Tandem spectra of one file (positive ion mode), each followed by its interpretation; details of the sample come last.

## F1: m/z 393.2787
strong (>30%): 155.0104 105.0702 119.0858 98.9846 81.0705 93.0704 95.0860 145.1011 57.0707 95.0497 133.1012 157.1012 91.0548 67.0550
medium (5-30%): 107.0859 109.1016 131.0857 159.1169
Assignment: Small ions: 159.1169 C12H15+, 157.1012 C12H13+, 145.1011 C11H13+, 133.1012 C10H13+, 131.0857 C10H11+, 119.0858 C9H11+, 109.1016 C8H13+, 107.0859 C8H11+, 105.0702 C8H9+, 95.0860 C7H11+, 95.0497 C6H7O+, 93.0704 C7H9+, 91.0548 C7H7+, 81.0705 C6H9+. Possible markers: 91.0548 (benzyl or tropylium). No confident formula. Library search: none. Energy setting: 27.5.

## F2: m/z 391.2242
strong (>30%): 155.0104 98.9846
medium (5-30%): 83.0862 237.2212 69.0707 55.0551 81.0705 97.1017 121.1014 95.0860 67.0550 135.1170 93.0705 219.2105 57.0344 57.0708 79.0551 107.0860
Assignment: Ion formula probably C19H36O6P+. (p = 0.56). Energy setting: 27.5.
Peaks: 237.2212 C16H29O+; 219.2105 C16H27+; 155.0104 C3H8O5P+; 135.1170 C10H15+; 121.1014 C9H13+; 107.0860 C8H11+; 98.9846 H4O4P+; 97.1017 C7H13+; 95.0860 C7H11+; 93.0705 C7H9+; 83.0862 C6H11+; 81.0705 C6H9+; 79.0551 C6H7+; 69.0707 C5H9+; 67.0550 C5H7+; 57.0708 C4H9+; 57.0344 C3H5O+; 55.0551 C4H7+

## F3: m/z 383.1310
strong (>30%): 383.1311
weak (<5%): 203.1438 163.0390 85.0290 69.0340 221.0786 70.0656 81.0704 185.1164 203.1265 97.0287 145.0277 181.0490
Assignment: Precursor loses C6H10O5 to 221.0786. Small ions: 97.0287 C5H5O2+, 85.0290 C4H5O2+, 81.0704 C6H9+, 70.0656 C4H8N+, 69.0340 C4H5O+. Possible markers: 70.0656 (proline immonium). No confident formula. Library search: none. Energy setting: 27.5.

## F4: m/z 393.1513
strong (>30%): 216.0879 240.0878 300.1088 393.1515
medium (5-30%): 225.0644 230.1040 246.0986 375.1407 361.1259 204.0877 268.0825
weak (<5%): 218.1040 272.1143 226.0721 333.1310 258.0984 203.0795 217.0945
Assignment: Tentatively COC(=O)NC(C(=O)OC)C(O)Cc1c(C)nc2n(C)c3nc[nH]c3c(=O)n12 (C16H20N6O6, [M+H]+). (p = 0.66). Energy setting: 27.5.
Peaks: 393.1515 C16H21N6O6+ precursor; 375.1407 C16H19N6O5+ (H2O lost); 361.1259 C15H17N6O5+ (CH4O lost); 300.1088 C14H14N5O3+ (C2H7NO3 lost); 272.1143 C13H14N5O2+; 246.0986 C11H12N5O2+; 230.1040 C11H12N5O+; 218.1040 C10H12N5O+
Ranked candidates for C16H20N6O6 [M+H]+: COC(=O)NC(C(=O)OC)C(O)Cc1c(C)nc2n(C)c3nc[nH]c3c(=O)n12: 0.66; COC(=O)NC(CC(O)c1c(C)nc2n(C)c3nc[nH]c3c(=O)n12)C(=O)OC (in silico): 0.03; something else: 0.31

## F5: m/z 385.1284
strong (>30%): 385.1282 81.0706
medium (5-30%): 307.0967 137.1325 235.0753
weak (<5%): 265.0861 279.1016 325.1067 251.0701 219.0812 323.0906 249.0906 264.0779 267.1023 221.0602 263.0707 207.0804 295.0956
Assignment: C21H21O7+; most likely C21H20O7 as [M+H]+. No structure assigned. (p = 0.83). Energy setting: 27.5.
Peaks: 385.1282 C21H21O7+ precursor; 325.1067 C19H17O5+ (C2H4O2 lost); 307.0967 C19H15O4+ (C2H6O3 lost); 279.1016 C18H15O3+; 267.1023 C17H15O3+; 265.0861 C17H13O3+; 264.0779 C17H12O3+•; 263.0707 C17H11O3+; 251.0701 C16H11O3+; 249.0906 C17H13O2+; 235.0753 C16H11O2+; 221.0602 C15H9O2+; 219.0812 C16H11O+; 207.0804 C15H11O+; 81.0706 C6H9+
Ranked candidates for C21H20O7 [M+H]+: COc1cc(-c2c3c(cc4c2OCO4)CC2COC(=O)C2C3)cc(OC)c1O: 0.11; COc1cc2c(c(OC)c1O)-c1cc3c(cc1CC1COC(=O)C1C2)OCO3: 0.11; something else: 0.78

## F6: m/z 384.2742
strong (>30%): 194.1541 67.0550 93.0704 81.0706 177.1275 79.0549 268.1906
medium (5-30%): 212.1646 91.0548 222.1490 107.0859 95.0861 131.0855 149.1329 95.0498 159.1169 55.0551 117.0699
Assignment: C21H38NO5+; most likely C21H37NO5 as [M+H]+. No structure assigned. (p = 0.82). Energy setting: 27.5.
Peaks: 268.1906 C15H26NO3+; 222.1490 C13H20NO2+; 212.1646 C12H22NO2+; 194.1541 C12H20NO+; 177.1275 C12H17O+; 159.1169 C12H15+; 149.1329 C11H17+; 131.0855 C10H11+; 117.0699 C9H9+; 107.0859 C8H11+; 95.0861 C7H11+; 95.0498 C6H7O+; 93.0704 C7H9+; 91.0548 C7H7+; 81.0706 C6H9+; 79.0549 C6H7+; 67.0550 C5H7+; 55.0551 C4H7+

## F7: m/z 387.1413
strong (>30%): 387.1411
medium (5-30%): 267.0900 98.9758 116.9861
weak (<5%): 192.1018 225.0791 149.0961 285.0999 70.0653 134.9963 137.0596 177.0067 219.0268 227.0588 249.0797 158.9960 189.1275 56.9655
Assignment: Small ions: 149.0961 C10H13O+, 70.0653 C4H8N+. Possible markers: 70.0653 (proline immonium). No confident formula. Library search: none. Energy setting: 27.5.

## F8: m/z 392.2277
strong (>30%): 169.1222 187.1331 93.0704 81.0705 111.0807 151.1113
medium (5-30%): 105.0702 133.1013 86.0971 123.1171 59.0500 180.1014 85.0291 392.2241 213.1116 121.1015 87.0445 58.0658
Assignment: Ion formula probably C18H34NO8+. (p = 0.80). Energy setting: 27.5.
Peaks: 392.2241 C18H34NO8+ precursor; 213.1116 C11H17O4+; 187.1331 C10H19O3+; 180.1014 C10H14NO2+; 169.1222 C10H17O2+; 151.1113 C10H15O+; 133.1013 C10H13+; 123.1171 C9H15+; 121.1015 C9H13+; 111.0807 C7H11O+; 105.0702 C8H9+; 93.0704 C7H9+; 87.0445 C4H7O2+; 86.0971 C5H12N+; 85.0291 C4H5O2+; 81.0705 C6H9+; 59.0500 C3H7O+; 58.0658 C3H8N+

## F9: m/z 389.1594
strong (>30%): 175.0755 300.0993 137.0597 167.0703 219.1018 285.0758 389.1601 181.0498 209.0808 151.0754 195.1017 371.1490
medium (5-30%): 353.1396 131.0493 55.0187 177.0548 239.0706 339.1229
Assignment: [M+H]+ of C21H24O7; probably Medioresil, COc1cc(C2OCC3C(c4cc(OC)c(O)c(OC)c4)OCC23)ccc1O or a near isomer. (p = 0.76). Energy setting: 27.5.
Peaks: 389.1601 C21H25O7+ precursor; 371.1490 C21H23O6+ (H2O lost); 353.1396 C21H21O5+ (2 H2O lost); 339.1229 C20H19O5+ (CH6O2 lost); 300.0993 C17H16O5+•; 285.0758 C16H13O5+; 239.0706 C15H11O3+; 219.1018 C13H15O3+; 209.0808 C11H13O4+; 195.1017 C11H15O3+; 181.0498 C9H9O4+; 177.0548 C10H9O3+; 175.0755 C11H11O2+; 167.0703 C9H11O3+; 151.0754 C9H11O2+; 137.0597 C8H9O2+; 131.0493 C9H7O+; 55.0187 C3H3O+
Ranked candidates for C21H24O7 [M+H]+: Medioresil, COc1cc(C2OCC3C(c4cc(OC)c(O)c(OC)c4)OCC23)ccc1O: 0.18; something else: 0.82

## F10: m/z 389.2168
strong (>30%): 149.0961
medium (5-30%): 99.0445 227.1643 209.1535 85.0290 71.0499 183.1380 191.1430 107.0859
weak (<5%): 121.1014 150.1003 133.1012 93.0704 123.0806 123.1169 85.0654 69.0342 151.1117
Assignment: C19H33O8+; most likely C19H32O8 as [M+H]+. No structure assigned. (p = 0.84). Energy setting: 27.5.
Peaks: 227.1643 C13H23O3+; 209.1535 C13H21O2+; 191.1430 C13H19O+; 183.1380 C11H19O2+; 149.0961 C10H13O+; 121.1014 C9H13+; 107.0859 C8H11+; 99.0445 C5H7O2+; 85.0290 C4H5O2+; 71.0499 C4H7O+

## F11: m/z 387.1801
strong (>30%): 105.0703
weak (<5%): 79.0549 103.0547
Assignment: Tentatively Cc1ccc(C2OC3COC(c4ccc(C)cc4)OC3C(C(O)CO)O2)cc1 (C22H26O6, [M+H]+). (p = 0.51). Energy setting: 27.5.
Peaks: 105.0703 C8H9+
Ranked candidates for C22H26O6 [M+H]+: Cc1ccc(C2OC3COC(c4ccc(C)cc4)OC3C(C(O)CO)O2)cc1: 0.51; Cc1ccc(C2OCC(C3OC(c4ccc(C)cc4)OC3C(O)CO)O2)cc1: 0.05; Cc1ccc(C2OCC(C(O)C(O)C3COC(c4ccc(C)cc4)O3)O2)cc1: 0.04; something else: 0.40

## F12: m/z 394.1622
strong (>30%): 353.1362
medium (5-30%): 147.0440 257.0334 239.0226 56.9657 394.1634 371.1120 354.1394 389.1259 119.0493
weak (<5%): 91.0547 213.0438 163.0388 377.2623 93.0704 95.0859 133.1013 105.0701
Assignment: Ion formula probably C21H25NNaO5+. (p = 0.79). Energy setting: 27.5.
Peaks: 394.1634 C21H25NNaO5+ precursor; 353.1362 C19H22NaO5+ (C2H3N lost); 163.0388 C9H7O3+; 147.0440 C9H7O2+; 119.0493 C8H7O+; 91.0547 C7H7+

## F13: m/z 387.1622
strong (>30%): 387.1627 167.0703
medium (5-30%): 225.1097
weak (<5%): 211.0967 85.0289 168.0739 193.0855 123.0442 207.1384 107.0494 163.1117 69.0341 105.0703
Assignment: Precursor loses C6H10O5 to 225.1097. Formula candidates: C16H28NaO9+, score 0.35. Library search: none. Energy setting: 27.5.

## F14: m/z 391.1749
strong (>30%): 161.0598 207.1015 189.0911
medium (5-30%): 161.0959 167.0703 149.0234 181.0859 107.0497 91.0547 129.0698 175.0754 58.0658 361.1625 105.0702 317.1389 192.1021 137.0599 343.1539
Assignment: C21H27O7+; most likely C21H26O7 as [M+H]+. No structure assigned. (p = 0.81). Energy setting: 27.5.
Peaks: 343.1539 C20H23O5+ (CH4O2 lost); 317.1389 C18H21O5+ (C3H6O2 lost); 207.1015 C12H15O3+; 189.0911 C12H13O2+; 181.0859 C10H13O3+; 175.0754 C11H11O2+; 167.0703 C9H11O3+; 161.0959 C11H13O+; 161.0598 C10H9O2+; 149.0234 C8H5O3+; 137.0599 C8H9O2+; 129.0698 C10H9+; 107.0497 C7H7O+; 105.0702 C8H9+; 91.0547 C7H7+

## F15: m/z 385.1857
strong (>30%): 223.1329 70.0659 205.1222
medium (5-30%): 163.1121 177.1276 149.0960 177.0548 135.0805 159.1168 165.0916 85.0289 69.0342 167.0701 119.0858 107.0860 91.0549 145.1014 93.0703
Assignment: Precursor loses C6H10O5 to 223.1329, C6H12O6 to 205.1222. Small ions: 165.0916 C10H13O2+, 163.1121 C11H15O+, 159.1168 C12H15+, 149.0960 C10H13O+, 145.1014 C11H13+, 135.0805 C9H11O+, 119.0858 C9H11+, 107.0860 C8H11+, 93.0703 C7H9+, 91.0549 C7H7+, 85.0289 C4H5O2+. No confident formula. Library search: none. Energy setting: 27.5.

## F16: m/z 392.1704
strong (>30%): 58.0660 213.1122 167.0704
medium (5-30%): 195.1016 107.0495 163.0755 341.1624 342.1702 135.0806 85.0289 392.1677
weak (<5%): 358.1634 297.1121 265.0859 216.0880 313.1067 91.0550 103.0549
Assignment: Ion formula probably C20H26NO7+. (p = 0.81). Energy setting: 27.5.
Peaks: 392.1677 C20H26NO7+ precursor; 297.1121 C18H17O4+ (C2H9NO3 lost); 213.1122 C11H17O4+; 195.1016 C11H15O3+; 167.0704 C9H11O3+; 163.0755 C10H11O2+; 135.0806 C9H11O+; 107.0495 C7H7O+; 85.0289 C4H5O2+; 58.0660 C3H8N+

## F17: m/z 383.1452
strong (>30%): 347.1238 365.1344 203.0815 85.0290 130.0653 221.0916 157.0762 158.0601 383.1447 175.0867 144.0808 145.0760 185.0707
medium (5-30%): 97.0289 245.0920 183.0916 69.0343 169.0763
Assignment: Ion formula probably C17H23N2O8+. (p = 0.83). Energy setting: 27.5.
Peaks: 383.1447 C17H23N2O8+ precursor; 365.1344 C17H21N2O7+ (H2O lost); 347.1238 C17H19N2O6+ (2 H2O lost); 245.0920 C13H13N2O3+; 221.0916 C11H13N2O3+; 203.0815 C11H11N2O2+; 185.0707 C11H9N2O+; 183.0916 C12H11N2+; 175.0867 C10H11N2O+; 169.0763 C11H9N2+; 158.0601 C10H8NO+; 157.0762 C10H9N2+; 145.0760 C9H9N2+; 144.0808 C10H10N+; 130.0653 C9H8N+; 97.0289 C5H5O2+; 85.0290 C4H5O2+; 69.0343 C4H5O+

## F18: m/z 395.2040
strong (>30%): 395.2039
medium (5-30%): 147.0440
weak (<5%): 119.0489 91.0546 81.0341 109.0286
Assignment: Formula candidates: C19H32NaO7+, score 0.53. If right, neutral C19H32O7, [M+Na]+. Under C19H32NaO7+: fragment formulas: 147.0440 C9H7O2+, 119.0489 C8H7O+, 109.0286 C6H5O2+, 91.0546 C7H7+, 81.0341 C5H5O+. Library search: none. Energy setting: 27.5.

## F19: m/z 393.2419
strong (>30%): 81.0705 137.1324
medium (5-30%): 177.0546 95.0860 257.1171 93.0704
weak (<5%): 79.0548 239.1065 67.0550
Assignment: Ion formula probably C26H33O3+. (p = 0.65). Energy setting: 27.5.
Peaks: 257.1171 C16H17O3+; 239.1065 C16H15O2+; 177.0546 C10H9O3+; 137.1324 C10H17+; 95.0860 C7H11+; 93.0704 C7H9+; 81.0705 C6H9+; 79.0548 C6H7+

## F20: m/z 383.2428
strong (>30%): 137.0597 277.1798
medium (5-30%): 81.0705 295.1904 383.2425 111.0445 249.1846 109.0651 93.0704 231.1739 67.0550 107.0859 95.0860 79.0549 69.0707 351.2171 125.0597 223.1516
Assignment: C21H35O6+; most likely C21H34O6 as [M+H]+. No structure assigned. (p = 0.80). Energy setting: 27.5.
Peaks: 383.2425 C21H35O6+ precursor; 351.2171 C20H31O5+ (CH4O lost); 295.1904 C17H27O4+ (C4H8O2 lost); 277.1798 C17H25O3+; 249.1846 C16H25O2+; 231.1739 C16H23O+; 137.0597 C8H9O2+; 125.0597 C7H9O2+; 111.0445 C6H7O2+; 109.0651 C7H9O+; 107.0859 C8H11+; 95.0860 C7H11+; 93.0704 C7H9+; 81.0705 C6H9+; 79.0549 C6H7+; 69.0707 C5H9+; 67.0550 C5H7+

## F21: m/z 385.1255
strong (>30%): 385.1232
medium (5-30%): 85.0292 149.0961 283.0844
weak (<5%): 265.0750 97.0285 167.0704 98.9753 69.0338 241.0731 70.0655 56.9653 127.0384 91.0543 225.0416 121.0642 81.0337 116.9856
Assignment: Small ions: 149.0961 C10H13O+, 97.0285 C5H5O2+, 91.0543 C7H7+, 81.0337 C5H5O+, 70.0655 C4H8N+, 69.0338 C4H5O+. Possible markers: 91.0543 (benzyl or tropylium), 70.0655 (proline immonium). No confident formula. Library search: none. Energy setting: 27.5.

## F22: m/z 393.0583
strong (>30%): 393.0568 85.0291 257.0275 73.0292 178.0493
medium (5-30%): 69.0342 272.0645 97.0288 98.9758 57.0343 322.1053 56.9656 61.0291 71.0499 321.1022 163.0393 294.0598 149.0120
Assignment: Ion formula probably C16H18KO9+. Energy setting: 27.5.

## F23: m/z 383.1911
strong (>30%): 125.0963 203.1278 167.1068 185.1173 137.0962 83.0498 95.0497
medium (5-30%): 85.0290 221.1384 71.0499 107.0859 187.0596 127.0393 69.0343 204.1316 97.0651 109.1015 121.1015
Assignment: Ion formula probably C16H31O10+. (p = 0.88). Energy setting: 27.5.
Peaks: 221.1384 C10H21O5+; 203.1278 C10H19O4+; 187.0596 C8H11O5+; 185.1173 C10H17O3+; 167.1068 C10H15O2+; 137.0962 C9H13O+; 127.0393 C6H7O3+; 125.0963 C8H13O+; 121.1015 C9H13+; 109.1015 C8H13+; 107.0859 C8H11+; 97.0651 C6H9O+; 95.0497 C6H7O+; 85.0290 C4H5O2+; 83.0498 C5H7O+; 71.0499 C4H7O+; 69.0343 C4H5O+
Ranked candidates for C16H30O10 [M+H]+: CC(C)(OC1OC(CO)C(O)C(O)C1O)C1CCC(CO)(C(O)CO)O1: 0.15; CC(C)CC1OC(CO)C(OC2OC(CO)C(O)C(O)C2O)C(O)C1O: 0.12; CC(C)(C)C1OC(CO)C(OC2OC(CO)C(O)C(O)C2O)C(O)C1O: 0.06; something else: 0.67

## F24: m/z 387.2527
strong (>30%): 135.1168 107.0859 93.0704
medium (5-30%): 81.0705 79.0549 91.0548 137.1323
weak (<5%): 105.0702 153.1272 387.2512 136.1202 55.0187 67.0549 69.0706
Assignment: C24H35O4+; most likely C24H34O4 as [M+H]+. No structure assigned. (p = 0.70). Energy setting: 27.5.
Peaks: 387.2512 C24H35O4+ precursor; 137.1323 C10H17+; 135.1168 C10H15+; 107.0859 C8H11+; 105.0702 C8H9+; 93.0704 C7H9+; 91.0548 C7H7+; 81.0705 C6H9+; 79.0549 C6H7+

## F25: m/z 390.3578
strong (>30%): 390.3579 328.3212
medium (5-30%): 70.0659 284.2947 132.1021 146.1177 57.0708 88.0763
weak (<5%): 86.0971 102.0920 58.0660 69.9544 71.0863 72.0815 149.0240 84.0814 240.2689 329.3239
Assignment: [M+H]+ of C22H47NO4; probably CCCCCCCCCCCCCCN(CCOCCO)CCOCCO or a near isomer. (p = 0.75). Energy setting: 27.5.
Peaks: 390.3579 C22H48NO4+ precursor; 328.3212 C20H42NO2+ (C2H6O2 lost); 284.2947 C18H38NO+; 240.2689 C16H34N+; 146.1177 C7H16NO2+; 132.1021 C6H14NO2+; 102.0920 C5H12NO+; 88.0763 C4H10NO+; 86.0971 C5H12N+; 84.0814 C5H10N+; 72.0815 C4H10N+; 71.0863 C5H11+; 70.0659 C4H8N+; 58.0660 C3H8N+; 57.0708 C4H9+
Ranked candidates for C22H47NO4 [M+H]+: CCCCCCCCCCCCCCN(CCOCCO)CCOCCO: 0.75; something else: 0.25

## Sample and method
Source given for the study: Michelia maudiae
Instrument: Q Exactive
Project: Reference metabolome of Michelia maudiae, several tissues, redundant spectra removed
